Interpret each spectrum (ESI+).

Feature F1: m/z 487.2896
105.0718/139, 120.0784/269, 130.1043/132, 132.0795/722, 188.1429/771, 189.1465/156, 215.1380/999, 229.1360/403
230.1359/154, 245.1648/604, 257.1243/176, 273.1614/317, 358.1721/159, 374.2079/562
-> Fragment formulas: 273.1614 C16H21N2O2+, 245.1648 C15H21N2O+, 229.1360 C14H17N2O+, 215.1380 C10H19N2O3+, 188.1429 C13H18N+, 132.0795 C9H10N+. Ion C26H39N4O5+, likely [M+H]+ of C26H38N4O5; structure open. (p = 0.72). RT = 4.3 min

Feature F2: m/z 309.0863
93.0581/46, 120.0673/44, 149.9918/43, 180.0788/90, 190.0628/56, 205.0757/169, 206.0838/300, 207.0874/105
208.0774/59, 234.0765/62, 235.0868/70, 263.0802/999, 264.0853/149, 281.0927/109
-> Losses from the precursor: CO to 281.0927, CH2O2 to 263.0802. [M+H]+ of C17H12N2O4, probably Flazin, O=C(O)c1cc2c([nH]c3ccccc32)c(-c2ccc(CO)o2)n1. Class: Harmala alkaloids. (p = 0.78). RT = 4.3 min.
Possible structures for C17H12N2O4 [M+H]+ (probability): Flazin, O=C(O)c1cc2c([nH]c3ccccc32)c(-c2ccc(CO)o2)n1 (0.78) | other (0.22)

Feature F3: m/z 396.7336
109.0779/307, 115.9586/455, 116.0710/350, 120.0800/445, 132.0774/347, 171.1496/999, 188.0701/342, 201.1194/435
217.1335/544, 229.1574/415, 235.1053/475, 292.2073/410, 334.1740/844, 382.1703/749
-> Fragments with one fitting formula: 116.0710 C5H10NO2+, 109.0779 C6H9N2+. RT = 4.3 min

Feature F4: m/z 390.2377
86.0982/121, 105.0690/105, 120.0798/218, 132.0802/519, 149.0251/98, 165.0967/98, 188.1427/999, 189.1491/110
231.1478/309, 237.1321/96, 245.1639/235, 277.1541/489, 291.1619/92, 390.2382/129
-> Tentative composition C21H32N3O4+. This scan alone may not settle the call. (p = 0.75). RT = 4.3 min

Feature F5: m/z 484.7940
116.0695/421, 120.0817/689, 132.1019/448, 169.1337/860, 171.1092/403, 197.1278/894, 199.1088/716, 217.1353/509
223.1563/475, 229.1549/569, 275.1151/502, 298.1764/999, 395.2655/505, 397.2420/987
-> Fragments with one fitting formula: 116.0695 C5H10NO2+. RT = 4.4 min

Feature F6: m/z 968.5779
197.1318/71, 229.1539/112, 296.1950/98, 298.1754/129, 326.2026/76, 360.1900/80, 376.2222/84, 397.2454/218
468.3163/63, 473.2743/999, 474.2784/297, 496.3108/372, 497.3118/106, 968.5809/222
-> Ion C49H78N9O11+, likely [M+H]+ of C49H77N9O11; structure open. Class: Polypeptides. (p = 0.88). RT = 4.4 min.
Possible structures for C49H77N9O11 [M+H]+ (probability): CC(C)CC(NC(=O)C(Cc1ccccc1)NC(=O)C1CCCN1C(=O)C1CCCN1C(=O)C(NC(=O)C(NC(=O)C(NC(=O)C1CCCN1C(=O)C(N)C(C)O)C(C)C)C(C)C)C(C)C)C(=O)O (0.38) | other (0.62)

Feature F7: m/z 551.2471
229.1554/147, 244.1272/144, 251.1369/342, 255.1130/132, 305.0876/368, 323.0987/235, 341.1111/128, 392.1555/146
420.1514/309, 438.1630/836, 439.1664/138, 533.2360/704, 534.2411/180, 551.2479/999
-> Losses from the precursor: H2O to 533.2360. Ion C27H36N4NaO7+, likely [M+Na]+ of C27H36N4O7; structure open. This scan alone may not settle the call. (p = 0.79). RT = 4.5 min

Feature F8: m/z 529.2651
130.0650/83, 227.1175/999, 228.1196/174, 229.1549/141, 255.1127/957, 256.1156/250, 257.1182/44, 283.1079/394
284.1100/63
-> Tentative composition C27H37N4O7+. Another ion of the same compound would help confirm this. (p = 0.71). RT = 4.5 min

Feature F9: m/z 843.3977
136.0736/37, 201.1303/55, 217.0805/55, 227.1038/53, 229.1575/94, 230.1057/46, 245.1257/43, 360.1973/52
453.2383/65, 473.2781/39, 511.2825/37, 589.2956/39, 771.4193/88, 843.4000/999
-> Ion C41H56N8NaO10+, likely [M+Na]+ of C41H56N8O10; structure open. Another ion of the same compound would help confirm this. (p = 0.75). RT = 4.5 min

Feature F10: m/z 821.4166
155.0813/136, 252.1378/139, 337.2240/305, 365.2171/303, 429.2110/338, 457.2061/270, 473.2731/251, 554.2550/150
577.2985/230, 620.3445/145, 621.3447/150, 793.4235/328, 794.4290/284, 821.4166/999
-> Losses from the precursor: CO to 793.4235. Fragment formulas: 793.4235 C40H57N8O9+, 252.1378 C17H18NO+, 155.0813 C7H11N2O2+. Ion C41H57N8O10+, likely [M+H]+ of C41H56N8O10; structure open. (p = 0.73). RT = 4.6 min

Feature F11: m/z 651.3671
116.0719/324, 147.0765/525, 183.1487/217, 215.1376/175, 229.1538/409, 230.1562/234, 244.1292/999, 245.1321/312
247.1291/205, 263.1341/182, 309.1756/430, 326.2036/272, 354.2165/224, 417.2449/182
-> Tentative composition C31H51N6O9+. This scan alone may not settle the call. (p = 0.55). RT = 4.6 min

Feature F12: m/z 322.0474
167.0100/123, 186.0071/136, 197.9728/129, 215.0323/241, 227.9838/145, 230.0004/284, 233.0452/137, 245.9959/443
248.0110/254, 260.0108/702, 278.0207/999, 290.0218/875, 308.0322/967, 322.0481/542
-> Losses from the precursor: CH4O to 290.0218. Candidate ion formulas, none certain: C15H13ClNO5+, score 0.09. RT = 4.7 min

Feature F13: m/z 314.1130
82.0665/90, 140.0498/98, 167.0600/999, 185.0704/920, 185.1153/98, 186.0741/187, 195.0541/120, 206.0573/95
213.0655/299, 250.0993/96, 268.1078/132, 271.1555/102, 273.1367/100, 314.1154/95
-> Losses from the precursor: CH2O2 to 268.1078, C5H7NO3 to 185.0704. Assigned ions: 185.0704 C11H9N2O+, 167.0600 C11H7N2+. [M+H]+ of C16H15N3O4; best candidate, uncertain: CC(O)C(NC(=O)c1cc2c(cn1)[nH]c1ccccc12)C(=O)O. (p = 0.55). RT = 4.7 min.
Possible structures for C16H15N3O4 [M+H]+ (probability): CC(O)C(NC(=O)c1cc2c(cn1)[nH]c1ccccc12)C(=O)O (0.55) | CC(O)C(NC(=O)c1nccc2c1[nH]c1ccccc12)C(=O)O (in silico) (0.04) | other (0.41)

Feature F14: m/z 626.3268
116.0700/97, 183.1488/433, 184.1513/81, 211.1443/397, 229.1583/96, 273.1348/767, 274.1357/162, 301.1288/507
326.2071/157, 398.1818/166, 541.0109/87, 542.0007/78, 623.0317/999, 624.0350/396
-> Fragment formulas: 211.1443 C11H19N2O2+, 183.1488 C10H19N2O+. Ion C31H44N7O7+, likely [M+H]+ of C31H43N7O7; structure open. (p = 0.92). RT = 4.7 min

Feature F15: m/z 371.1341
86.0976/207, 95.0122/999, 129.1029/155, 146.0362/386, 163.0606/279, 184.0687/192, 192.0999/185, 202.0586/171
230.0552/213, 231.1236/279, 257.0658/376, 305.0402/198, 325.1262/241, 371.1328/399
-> Losses from the precursor: CH2O2 to 325.1262. Fragments with one fitting formula: 86.0976 C5H12N+. Often a marker: 86.0976 (leucine or isoleucine immonium); isomers are possible. RT = 4.8 min

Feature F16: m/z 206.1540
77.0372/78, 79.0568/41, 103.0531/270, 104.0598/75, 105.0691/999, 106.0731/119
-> Ion formula C13H20NO+; adduct and structure open. This scan alone may not settle the call. (p = 0.98). RT = 4.9 min

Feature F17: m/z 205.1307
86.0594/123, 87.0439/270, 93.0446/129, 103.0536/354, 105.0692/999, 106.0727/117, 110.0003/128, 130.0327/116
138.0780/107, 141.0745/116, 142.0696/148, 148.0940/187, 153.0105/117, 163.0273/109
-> Fragments with one fitting formula: 86.0594 C4H8NO+. RT = 4.9 min

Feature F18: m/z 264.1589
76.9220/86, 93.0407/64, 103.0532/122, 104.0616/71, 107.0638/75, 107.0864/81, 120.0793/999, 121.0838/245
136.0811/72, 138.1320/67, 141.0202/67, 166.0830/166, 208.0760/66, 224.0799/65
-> Tentatively Phe-C6:0, CCCCCC(=O)NC(Cc1ccccc1)C(=O)O or a related isomer (C15H21NO3, [M+H]+). Class: Carboxylic acids and derivatives. (p = 0.57). RT = 5.0 min.
Possible structures for C15H21NO3 [M+H]+ (probability): Phe-C6:0, CCCCCC(=O)NC(Cc1ccccc1)C(=O)O (0.21) | 2-(4-methylpentanoylamino)-3-phenylpropanoic acid, CC(C)CCC(=O)NC(Cc1ccccc1)C(=O)O (0.10) | other (0.69)

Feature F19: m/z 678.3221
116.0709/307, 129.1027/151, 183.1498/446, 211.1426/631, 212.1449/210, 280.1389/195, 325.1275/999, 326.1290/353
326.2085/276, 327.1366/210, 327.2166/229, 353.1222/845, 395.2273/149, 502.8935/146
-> Fragments with one fitting formula: 116.0709 C5H10NO2+. RT = 5.0 min

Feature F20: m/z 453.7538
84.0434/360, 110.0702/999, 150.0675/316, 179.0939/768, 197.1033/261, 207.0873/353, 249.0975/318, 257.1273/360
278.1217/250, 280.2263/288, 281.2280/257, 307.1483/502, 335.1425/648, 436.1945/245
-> No annotation. RT = 5.0 min

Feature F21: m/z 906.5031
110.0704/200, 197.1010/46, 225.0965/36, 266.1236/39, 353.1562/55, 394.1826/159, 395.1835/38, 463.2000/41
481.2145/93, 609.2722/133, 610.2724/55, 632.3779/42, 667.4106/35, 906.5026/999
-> Ion C41H68N11O12+, likely [M+H]+ of C41H67N11O12; structure open. Class: Peptidomimetics. (p = 0.89). RT = 5.1 min

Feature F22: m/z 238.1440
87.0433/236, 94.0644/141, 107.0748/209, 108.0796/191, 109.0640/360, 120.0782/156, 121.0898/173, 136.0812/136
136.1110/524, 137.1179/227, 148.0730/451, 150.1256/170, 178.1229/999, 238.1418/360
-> Losses from the precursor: C2H4O2 to 178.1229. Tentative composition C13H20NO3+. (p = 0.54). RT = 5.2 min

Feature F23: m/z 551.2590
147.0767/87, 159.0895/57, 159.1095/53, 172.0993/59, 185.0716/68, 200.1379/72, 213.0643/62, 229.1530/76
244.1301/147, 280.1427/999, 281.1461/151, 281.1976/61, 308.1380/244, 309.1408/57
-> Ion C28H35N6O6+, likely [M+H]+ of C28H34N6O6; structure open. Class: Carboxylic acids and derivatives. This scan alone may not settle the call. (p = 0.87). RT = 5.2 min

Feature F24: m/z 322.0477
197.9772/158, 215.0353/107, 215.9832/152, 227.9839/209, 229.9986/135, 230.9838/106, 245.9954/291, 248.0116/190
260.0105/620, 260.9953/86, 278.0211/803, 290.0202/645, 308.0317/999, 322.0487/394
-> Losses from the precursor: CH4O to 290.0202, C3H9NO2 to 230.9838. Candidate ion formulas, none certain: C13H12N3O5S+, score 0.17. RT = 5.2 min

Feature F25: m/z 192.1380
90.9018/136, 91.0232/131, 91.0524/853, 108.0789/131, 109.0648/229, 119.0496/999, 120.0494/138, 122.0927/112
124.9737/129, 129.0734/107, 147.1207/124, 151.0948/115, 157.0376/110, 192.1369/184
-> Ion C12H18NO+, likely [M+H]+ of C12H17NO; structure open. (p = 0.89). RT = 5.2 min.
Possible structures for C12H17NO [M+H]+ (probability): DEET, CCN(CC)C(=O)c1cccc(C)c1 (0.24) | other (0.76)

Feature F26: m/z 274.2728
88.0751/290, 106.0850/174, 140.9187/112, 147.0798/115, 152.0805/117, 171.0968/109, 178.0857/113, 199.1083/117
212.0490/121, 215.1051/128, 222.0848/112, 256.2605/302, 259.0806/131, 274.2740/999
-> Losses from the precursor: H2O to 256.2605. Ion formula C16H36NO2+; adduct and structure open. This scan alone may not settle the call. RT = 5.3 min

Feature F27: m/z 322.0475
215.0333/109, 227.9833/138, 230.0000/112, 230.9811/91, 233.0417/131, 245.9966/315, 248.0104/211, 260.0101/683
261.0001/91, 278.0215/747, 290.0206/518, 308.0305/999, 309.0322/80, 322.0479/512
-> Losses from the precursor: CH4O to 290.0206. Candidate ion formulas, none certain: C13H12N3O5S+, score 0.11. RT = 5.6 min

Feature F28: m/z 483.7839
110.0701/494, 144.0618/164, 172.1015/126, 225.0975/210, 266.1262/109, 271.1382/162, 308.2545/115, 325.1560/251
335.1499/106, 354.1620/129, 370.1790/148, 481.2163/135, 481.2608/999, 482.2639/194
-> Unassigned. RT = 5.6 min

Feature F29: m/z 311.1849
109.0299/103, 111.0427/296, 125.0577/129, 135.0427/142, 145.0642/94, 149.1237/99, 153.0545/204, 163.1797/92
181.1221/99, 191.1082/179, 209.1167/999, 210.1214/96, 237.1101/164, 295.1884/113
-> Ion C17H27O5+, likely [M+H]+ of C17H26O5; structure open. This scan alone may not settle the call. (p = 0.75). RT = 5.6 min.
Possible structures for C17H26O5 [M+H]+ (probability): COCCCOc1cc(CC(C(=O)O)C(C)C)ccc1OC (0.21) | COc1cc(OCCC(OC)OC)cc2c1CCC(C)(C)O2 (0.03) | other (0.76)

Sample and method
Source given for the study: environmental samples
Mass spectrometer: maXis
Preparation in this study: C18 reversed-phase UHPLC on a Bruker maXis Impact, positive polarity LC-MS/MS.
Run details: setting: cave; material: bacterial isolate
Title: Cave Bacteria Metabolic Profiling
